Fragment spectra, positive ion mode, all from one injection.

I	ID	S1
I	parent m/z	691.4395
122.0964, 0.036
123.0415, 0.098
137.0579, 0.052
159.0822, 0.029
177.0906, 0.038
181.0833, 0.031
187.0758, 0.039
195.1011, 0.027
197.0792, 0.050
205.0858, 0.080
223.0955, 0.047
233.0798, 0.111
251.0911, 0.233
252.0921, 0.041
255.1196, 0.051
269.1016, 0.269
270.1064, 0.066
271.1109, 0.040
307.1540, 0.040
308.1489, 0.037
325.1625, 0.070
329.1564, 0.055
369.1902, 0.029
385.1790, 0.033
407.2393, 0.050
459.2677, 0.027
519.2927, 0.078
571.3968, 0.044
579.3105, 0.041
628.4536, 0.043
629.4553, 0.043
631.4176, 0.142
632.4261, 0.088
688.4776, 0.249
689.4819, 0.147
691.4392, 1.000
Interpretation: Likely formula C37H64O10 ([M+Na]+, ion C37H64NaO10+). Observed at 7.1 min.
Annotated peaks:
177.0906 C11H13O2+
187.0758 C12H11O2+
197.0792 C8H14NaO4+
205.0858 C12H13O3+
255.1196 C11H20NaO5+
407.2393 C21H36NaO6+
519.2927 C27H44NaO8+
579.3105 C29H48NaO10+
631.4176 C35H60NaO8+ loss of C2H4O2
691.4392 C37H64NaO10+ (precursor)

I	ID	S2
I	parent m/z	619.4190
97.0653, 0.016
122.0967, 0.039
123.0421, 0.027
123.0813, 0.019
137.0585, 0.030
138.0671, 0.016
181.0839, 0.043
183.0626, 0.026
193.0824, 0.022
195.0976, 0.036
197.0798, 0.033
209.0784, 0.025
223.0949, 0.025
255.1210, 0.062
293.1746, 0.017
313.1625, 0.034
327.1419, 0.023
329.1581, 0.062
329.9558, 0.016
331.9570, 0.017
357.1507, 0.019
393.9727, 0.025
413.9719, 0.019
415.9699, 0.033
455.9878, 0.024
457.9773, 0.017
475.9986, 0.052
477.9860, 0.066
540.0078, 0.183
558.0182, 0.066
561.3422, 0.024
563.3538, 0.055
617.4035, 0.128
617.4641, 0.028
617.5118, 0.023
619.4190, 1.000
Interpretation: Losses from the precursor: C4H8 to 563.3538. By mass alone: 122.0967 C8H12N+. Observed at 7.1 min.

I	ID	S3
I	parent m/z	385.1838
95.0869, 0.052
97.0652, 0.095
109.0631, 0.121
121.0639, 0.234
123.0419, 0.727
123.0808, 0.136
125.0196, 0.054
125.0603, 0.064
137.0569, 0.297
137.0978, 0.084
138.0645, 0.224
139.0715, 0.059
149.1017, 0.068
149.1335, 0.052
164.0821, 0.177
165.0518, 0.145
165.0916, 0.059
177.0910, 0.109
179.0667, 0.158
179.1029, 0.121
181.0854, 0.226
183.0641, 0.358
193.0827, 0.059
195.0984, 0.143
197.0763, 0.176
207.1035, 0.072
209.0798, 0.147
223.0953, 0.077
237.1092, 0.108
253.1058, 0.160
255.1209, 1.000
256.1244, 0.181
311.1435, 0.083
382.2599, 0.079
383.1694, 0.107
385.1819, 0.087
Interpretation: Ion formula probably C17H30NaO8+. Observed at 7.5 min.
Annotated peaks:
97.0652 C6H9O+
109.0631 C5H10NaO+
121.0639 C8H9O+
125.0603 C7H9O2+
149.1335 C11H17+
165.0518 C7H10NaO3+
165.0916 C10H13O2+
177.0910 C11H13O2+
179.0667 C8H12NaO3+
193.0827 C9H14NaO3+
223.0953 C10H16NaO4+
253.1058 C11H18NaO5+
255.1209 C11H20NaO5+
385.1819 C17H30NaO8+ (precursor)

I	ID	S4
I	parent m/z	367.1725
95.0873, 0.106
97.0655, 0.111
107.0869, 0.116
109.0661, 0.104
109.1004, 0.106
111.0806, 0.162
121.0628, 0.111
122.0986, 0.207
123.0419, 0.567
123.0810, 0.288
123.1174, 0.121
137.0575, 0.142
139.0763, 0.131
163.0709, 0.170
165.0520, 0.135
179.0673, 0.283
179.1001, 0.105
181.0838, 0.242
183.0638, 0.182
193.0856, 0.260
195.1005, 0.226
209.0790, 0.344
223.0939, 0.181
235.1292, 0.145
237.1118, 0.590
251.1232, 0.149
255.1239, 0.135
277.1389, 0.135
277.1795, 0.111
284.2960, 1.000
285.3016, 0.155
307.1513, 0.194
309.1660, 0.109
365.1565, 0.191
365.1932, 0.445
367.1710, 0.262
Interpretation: Ion formula probably C17H28NaO7+. This spectrum alone may not be enough to confirm it. Observed at 7.4 min.
Annotated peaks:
97.0655 C6H9O+
109.0661 C7H9O+
109.1004 C8H13+
111.0806 C7H11O+
121.0628 C6H10NaO+
123.1174 C9H15+
139.0763 C8H11O2+
165.0520 C7H10NaO3+
179.0673 C8H12NaO3+
183.0638 C7H12NaO4+
193.0856 C11H13O3+
223.0939 C10H16NaO4+
235.1292 C12H20NaO3+
255.1239 C13H19O5+
307.1513 C15H24NaO5+ loss of C2H4O2
309.1660 C15H26NaO5+ loss of C2H2O2
367.1710 C17H28NaO7+ (precursor)

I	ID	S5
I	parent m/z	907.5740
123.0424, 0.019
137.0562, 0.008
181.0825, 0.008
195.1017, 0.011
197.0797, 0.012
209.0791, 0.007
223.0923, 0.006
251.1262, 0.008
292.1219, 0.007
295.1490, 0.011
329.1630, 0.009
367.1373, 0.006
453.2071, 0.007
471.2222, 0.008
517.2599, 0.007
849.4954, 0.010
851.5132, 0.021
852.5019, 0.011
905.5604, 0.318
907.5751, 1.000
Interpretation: Ion formula probably C48H84NaO14+. A better scan would help confirm this. Observed at 7.3 min.

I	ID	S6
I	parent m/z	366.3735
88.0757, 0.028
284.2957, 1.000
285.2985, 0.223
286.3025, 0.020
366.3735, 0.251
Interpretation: [M+H]+ of C24H47NO; probably N-cyclohexyloctadecanamide, CCCCCCCCCCCCCCCCCC(=O)NC1CCCCC1 or a near isomer. Likely class: Fatty Acyls. Observed at 7.1 min.
Ranked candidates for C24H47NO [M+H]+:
N-cyclohexyloctadecanamide, CCCCCCCCCCCCCCCCCC(=O)NC1CCCCC1 78%
not listed 22%
Annotated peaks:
284.2957 C18H38NO+ loss of C6H10
366.3735 C24H48NO+ (precursor)

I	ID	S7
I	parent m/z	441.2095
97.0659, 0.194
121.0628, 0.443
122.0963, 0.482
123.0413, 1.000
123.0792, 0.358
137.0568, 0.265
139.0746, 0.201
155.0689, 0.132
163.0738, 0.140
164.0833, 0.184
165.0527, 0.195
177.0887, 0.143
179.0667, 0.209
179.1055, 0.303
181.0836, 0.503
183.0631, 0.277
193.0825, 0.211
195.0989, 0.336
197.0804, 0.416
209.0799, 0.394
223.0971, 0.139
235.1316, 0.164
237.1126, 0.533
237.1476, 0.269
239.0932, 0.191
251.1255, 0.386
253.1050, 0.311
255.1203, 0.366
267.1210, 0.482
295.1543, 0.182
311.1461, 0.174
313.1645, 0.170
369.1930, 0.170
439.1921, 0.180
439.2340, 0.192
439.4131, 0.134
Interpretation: Likely formula C20H34O9 ([M+Na]+, ion C20H34NaO9+). A better scan would help confirm this. Observed at 7.2 min.
Annotated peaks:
97.0659 C6H9O+
121.0628 C6H10NaO+
139.0746 C8H11O2+
155.0689 C6H12NaO3+
163.0738 C8H12NaO2+
164.0833 C10H12O2+•
165.0527 C7H10NaO3+
177.0887 C9H14NaO2+
179.0667 C8H12NaO3+
183.0631 C7H12NaO4+
193.0825 C9H14NaO3+
197.0804 C10H13O4+
223.0971 C12H15O4+
239.0932 C12H15O5+
251.1255 C12H20NaO4+
253.1050 C11H18NaO5+
255.1203 C11H20NaO5+
295.1543 C16H23O5+
311.1461 C14H24NaO6+
369.1930 C19H29O7+ loss of CH5NaO2

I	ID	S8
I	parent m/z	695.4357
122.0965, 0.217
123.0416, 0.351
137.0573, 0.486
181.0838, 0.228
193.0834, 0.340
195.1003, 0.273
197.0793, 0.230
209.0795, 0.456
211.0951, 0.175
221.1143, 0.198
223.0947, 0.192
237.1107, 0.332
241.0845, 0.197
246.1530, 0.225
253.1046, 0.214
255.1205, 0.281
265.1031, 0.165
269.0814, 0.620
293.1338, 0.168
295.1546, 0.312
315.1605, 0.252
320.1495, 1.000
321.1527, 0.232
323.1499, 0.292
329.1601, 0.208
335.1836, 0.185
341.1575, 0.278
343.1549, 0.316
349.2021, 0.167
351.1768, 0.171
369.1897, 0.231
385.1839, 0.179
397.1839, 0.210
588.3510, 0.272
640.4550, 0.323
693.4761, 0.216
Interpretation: Ion formula probably C38H63O11+. Observed at 7.2 min.

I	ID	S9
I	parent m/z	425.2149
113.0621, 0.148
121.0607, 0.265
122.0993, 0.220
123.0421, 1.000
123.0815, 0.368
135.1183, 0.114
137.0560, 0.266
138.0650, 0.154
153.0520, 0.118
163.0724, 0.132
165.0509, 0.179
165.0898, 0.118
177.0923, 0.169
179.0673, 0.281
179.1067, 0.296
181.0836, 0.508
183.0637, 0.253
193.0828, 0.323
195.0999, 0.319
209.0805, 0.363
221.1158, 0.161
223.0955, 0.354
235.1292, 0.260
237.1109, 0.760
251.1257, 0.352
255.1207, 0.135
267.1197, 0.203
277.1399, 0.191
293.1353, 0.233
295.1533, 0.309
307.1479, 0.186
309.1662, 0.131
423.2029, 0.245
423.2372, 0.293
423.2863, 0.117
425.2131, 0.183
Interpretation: Likely formula C20H34O8 ([M+Na]+, ion C20H34NaO8+). Observed at 7.1 min.
Annotated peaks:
153.0520 C6H10NaO3+
163.0724 C8H12NaO2+
165.0898 C8H14NaO2+
177.0923 C11H13O2+
179.0673 C8H12NaO3+
179.1067 C11H15O2+
183.0637 C7H12NaO4+
193.0828 C9H14NaO3+
221.1158 C11H18NaO3+
235.1292 C12H20NaO3+
251.1257 C12H20NaO4+
255.1207 C11H20NaO5+
267.1197 C12H20NaO5+
277.1399 C14H22NaO4+
293.1353 C14H22NaO5+
309.1662 C15H26NaO5+
425.2131 C20H34NaO8+ (precursor)

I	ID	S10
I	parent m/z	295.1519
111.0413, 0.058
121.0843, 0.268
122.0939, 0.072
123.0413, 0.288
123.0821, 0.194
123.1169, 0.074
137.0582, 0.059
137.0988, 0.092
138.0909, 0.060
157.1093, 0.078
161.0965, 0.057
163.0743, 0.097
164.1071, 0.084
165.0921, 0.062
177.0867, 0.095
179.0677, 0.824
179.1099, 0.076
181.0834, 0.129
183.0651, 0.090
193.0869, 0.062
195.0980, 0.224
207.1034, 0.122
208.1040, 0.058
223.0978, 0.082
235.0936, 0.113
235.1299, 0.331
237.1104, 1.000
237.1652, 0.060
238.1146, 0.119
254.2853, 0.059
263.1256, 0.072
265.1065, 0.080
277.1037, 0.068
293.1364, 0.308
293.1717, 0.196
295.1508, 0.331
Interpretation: Ion formula probably C14H24NaO5+. Observed at 7.6 min.
Ranked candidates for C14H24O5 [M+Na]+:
1,2-bis[(4S)-2,2-dimethyl-1,3-dioxolan-4-yl]but-3-en-2-ol, C=CC(O)(CC1COC(C)(C)O1)C1COC(C)(C)O1 15%
not listed 85%
Annotated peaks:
111.0413 C4H8NaO2+
123.1169 C9H15+
161.0965 C11H13O+
163.0743 C8H12NaO2+
165.0921 C10H13O2+
179.0677 C8H12NaO3+
183.0651 C9H11O4+
193.0869 C11H13O3+
235.0936 C11H16NaO4+ loss of C3H8O
235.1299 C12H20NaO3+ loss of C2H4O2
263.1256 C13H20NaO4+ loss of CH4O
265.1065 C12H18NaO5+ loss of C2H6
295.1508 C14H24NaO5+ (precursor)

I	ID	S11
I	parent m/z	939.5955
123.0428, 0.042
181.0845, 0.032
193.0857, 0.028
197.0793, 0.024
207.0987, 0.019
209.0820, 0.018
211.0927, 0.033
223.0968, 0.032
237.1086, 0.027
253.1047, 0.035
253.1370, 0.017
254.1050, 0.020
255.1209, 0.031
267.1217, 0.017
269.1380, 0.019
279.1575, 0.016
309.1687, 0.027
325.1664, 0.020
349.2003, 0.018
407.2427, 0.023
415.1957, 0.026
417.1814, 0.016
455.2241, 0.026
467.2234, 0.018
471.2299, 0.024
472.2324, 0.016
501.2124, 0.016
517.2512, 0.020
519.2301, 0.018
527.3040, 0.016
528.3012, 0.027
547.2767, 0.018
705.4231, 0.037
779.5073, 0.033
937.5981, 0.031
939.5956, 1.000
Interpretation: [M+Na]+ of C56H84O10; best candidate, uncertain: CC(C)(C)c1cc(CCC(=O)OCC(CO)(COC(=O)CCc2cc(C(C)(C)C)c(O)c(C(C)(C)C)c2)COC(=O)CCc2cc(C(C)(C)C)c(O)c(C(C)(C)C)c2)cc(C(C)(C)C)c1O. Another ion of the same compound would help confirm this. Observed at 7.0 min.
Annotated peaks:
193.0857 C11H13O3+
197.0793 C8H14NaO4+
207.0987 C10H16NaO3+
211.0927 C9H16NaO4+
223.0968 C12H15O4+
253.1047 C11H18NaO5+
255.1209 C11H20NaO5+
325.1664 C17H25O6+
417.1814 C28H26NaO2+
472.2324 C23H36O10+•
527.3040 C31H43O7+
939.5956 C56H84NaO10+ (precursor)

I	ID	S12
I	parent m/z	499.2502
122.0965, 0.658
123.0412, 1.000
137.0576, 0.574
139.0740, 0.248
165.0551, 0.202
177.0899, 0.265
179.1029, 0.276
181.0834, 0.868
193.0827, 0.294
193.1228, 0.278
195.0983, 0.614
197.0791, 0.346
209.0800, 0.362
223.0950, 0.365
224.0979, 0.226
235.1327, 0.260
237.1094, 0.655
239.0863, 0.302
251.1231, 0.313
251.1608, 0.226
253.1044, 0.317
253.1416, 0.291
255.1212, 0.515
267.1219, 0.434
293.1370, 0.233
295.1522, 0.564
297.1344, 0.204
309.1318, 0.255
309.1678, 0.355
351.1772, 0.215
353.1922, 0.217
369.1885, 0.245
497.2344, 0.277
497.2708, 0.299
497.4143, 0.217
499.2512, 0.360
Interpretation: Losses from the precursor: C6H10O4 to 353.1922. By mass alone: 122.0965 C8H12N+. Observed at 7.4 min.

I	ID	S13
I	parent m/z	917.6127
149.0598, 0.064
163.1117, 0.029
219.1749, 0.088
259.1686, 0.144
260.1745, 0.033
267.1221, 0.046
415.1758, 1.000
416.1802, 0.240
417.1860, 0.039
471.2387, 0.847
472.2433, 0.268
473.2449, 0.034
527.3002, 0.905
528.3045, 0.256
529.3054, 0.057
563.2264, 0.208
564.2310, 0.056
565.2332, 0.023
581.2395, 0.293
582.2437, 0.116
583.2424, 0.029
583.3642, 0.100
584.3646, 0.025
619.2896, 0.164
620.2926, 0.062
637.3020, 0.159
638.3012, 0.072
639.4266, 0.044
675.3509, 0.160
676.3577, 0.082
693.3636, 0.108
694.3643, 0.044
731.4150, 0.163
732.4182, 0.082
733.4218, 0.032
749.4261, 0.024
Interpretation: [M+H]+ of C56H84O10; best candidate, uncertain: CC(C)(C)c1cc(CCC(=O)OCC(CO)(COC(=O)CCc2cc(C(C)(C)C)c(O)c(C(C)(C)C)c2)COC(=O)CCc2cc(C(C)(C)C)c(O)c(C(C)(C)C)c2)cc(C(C)(C)C)c1O. A better scan would help confirm this. Observed at 7.0 min.
Ranked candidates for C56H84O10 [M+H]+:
CC(C)(C)c1cc(CCC(=O)OCC(CO)(COC(=O)CCc2cc(C(C)(C)C)c(O)c(C(C)(C)C)c2)COC(=O)CCc2cc(C(C)(C)C)c(O)c(C(C)(C)C)c2)cc(C(C)(C)C)c1O 68%
not listed 32%
Annotated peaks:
149.0598 C9H9O2+
219.1749 C15H23O+
259.1686 C17H23O2+
267.1221 C14H19O5+
415.1758 C23H27O7+
471.2387 C27H35O7+
527.3002 C31H43O7+
563.2264 C32H35O9+
581.2395 C32H37O10+
583.3642 C35H51O7+
619.2896 C36H43O9+
637.3020 C36H45O10+
639.4266 C39H59O7+
675.3509 C40H51O9+
693.3636 C40H53O10+
731.4150 C44H59O9+

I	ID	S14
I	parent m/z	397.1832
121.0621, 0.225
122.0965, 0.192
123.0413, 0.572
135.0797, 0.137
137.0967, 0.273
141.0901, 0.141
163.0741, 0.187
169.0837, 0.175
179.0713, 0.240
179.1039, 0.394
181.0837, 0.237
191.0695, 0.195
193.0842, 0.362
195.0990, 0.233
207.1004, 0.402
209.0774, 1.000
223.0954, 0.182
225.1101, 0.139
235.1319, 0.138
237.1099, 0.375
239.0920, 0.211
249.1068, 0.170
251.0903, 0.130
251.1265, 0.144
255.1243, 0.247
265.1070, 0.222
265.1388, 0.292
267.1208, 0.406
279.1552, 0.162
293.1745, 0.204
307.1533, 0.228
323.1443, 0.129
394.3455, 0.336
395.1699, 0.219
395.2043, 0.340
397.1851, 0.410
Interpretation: Likely formula C18H30O8 ([M+Na]+, ion C18H30NaO8+). A better scan would help confirm this. Observed at 7.7 min.
Annotated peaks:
121.0621 C6H10NaO+
135.0797 C9H11O+
137.0967 C9H13O+
141.0901 C8H13O2+
163.0741 C8H12NaO2+
169.0837 C7H14NaO3+
179.0713 C10H11O3+
179.1039 C9H16NaO2+
193.0842 C9H14NaO3+
225.1101 C10H18NaO4+
235.1319 C12H20NaO3+
239.0920 C12H15O5+
251.0903 C11H16NaO5+
251.1265 C12H20NaO4+
255.1243 C13H19O5+
265.1070 C12H18NaO5+
267.1208 C12H20NaO5+
279.1552 C14H24NaO4+
397.1851 C18H30NaO8+ (precursor)

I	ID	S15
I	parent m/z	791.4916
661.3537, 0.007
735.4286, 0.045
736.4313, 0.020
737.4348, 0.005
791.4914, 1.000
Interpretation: Ion formula probably C42H72NaO12+. A better scan would help confirm this. Observed at 7.1 min.
Annotated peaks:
661.3537 C34H54NaO11+
735.4286 C38H64NaO12+ loss of C4H8
791.4914 C42H72NaO12+ (precursor)

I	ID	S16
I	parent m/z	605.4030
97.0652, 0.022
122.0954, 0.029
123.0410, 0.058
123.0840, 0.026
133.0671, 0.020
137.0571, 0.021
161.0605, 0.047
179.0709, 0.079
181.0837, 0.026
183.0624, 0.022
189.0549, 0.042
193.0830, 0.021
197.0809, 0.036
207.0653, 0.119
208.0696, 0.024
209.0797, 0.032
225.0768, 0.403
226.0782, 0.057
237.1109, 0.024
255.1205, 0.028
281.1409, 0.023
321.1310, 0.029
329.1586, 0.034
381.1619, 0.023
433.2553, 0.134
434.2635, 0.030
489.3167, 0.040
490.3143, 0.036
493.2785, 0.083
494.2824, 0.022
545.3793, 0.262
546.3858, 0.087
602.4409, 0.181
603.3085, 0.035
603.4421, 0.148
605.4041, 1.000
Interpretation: Ion formula probably C33H58NaO8+. Observed at 7.1 min.
Annotated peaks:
97.0652 C6H9O+
161.0605 C10H9O2+
179.0709 C10H11O3+
183.0624 C7H12NaO4+
189.0549 C11H9O3+
193.0830 C9H14NaO3+
197.0809 C10H13O4+
207.0653 C11H11O4+
225.0768 C11H13O5+
255.1205 C11H20NaO5+
321.1310 C15H22NaO6+
433.2553 C23H38NaO6+
489.3167 C27H46NaO6+
493.2785 C25H42NaO8+
545.3793 C31H54NaO6+ loss of C2H4O2
546.3858 C31H55NaO6+•
605.4041 C33H58NaO8+ (precursor)

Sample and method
Mass spectrometer: impact HD
Preparation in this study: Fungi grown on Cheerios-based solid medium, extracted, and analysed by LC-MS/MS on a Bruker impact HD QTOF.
This injection: run type: medium control; medium: Cheerios-based medium; material: fungal culture extract
Dataset: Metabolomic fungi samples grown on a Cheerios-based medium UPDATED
